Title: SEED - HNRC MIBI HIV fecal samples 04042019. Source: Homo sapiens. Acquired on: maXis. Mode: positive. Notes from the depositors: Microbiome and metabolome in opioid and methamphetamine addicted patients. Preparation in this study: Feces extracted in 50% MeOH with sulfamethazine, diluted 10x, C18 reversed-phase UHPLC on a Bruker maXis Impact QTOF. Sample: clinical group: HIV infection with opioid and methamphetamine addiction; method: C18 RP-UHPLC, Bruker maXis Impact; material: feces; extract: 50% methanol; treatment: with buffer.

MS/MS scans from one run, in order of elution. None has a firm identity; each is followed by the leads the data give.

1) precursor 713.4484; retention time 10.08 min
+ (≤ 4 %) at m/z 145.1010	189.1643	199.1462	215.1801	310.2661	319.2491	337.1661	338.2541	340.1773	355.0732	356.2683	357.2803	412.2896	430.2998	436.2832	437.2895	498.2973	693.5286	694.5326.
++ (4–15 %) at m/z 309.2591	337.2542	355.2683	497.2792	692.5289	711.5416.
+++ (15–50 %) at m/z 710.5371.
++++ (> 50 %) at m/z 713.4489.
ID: The ion is C36H66NaO12+. Another ion of the same compound would help confirm this.

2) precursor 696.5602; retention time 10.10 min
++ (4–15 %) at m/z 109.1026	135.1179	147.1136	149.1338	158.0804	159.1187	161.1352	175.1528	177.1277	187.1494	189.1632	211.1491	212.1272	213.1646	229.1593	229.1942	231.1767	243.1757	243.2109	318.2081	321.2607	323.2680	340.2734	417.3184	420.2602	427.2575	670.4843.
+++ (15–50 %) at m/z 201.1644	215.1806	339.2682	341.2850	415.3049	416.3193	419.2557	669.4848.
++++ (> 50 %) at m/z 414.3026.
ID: By mass alone: 149.1338 C11H17+, 135.1179 C10H15+. Ranked ion formulas (unconfirmed): C44H74NO5+ (78% of fragment height).

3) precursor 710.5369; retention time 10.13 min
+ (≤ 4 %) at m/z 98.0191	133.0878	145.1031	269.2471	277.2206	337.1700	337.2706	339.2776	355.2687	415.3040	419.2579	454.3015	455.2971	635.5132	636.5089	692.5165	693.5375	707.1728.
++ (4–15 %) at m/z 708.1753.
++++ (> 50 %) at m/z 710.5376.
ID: Tentative composition C44H72NO6+. This scan alone may not settle the call.
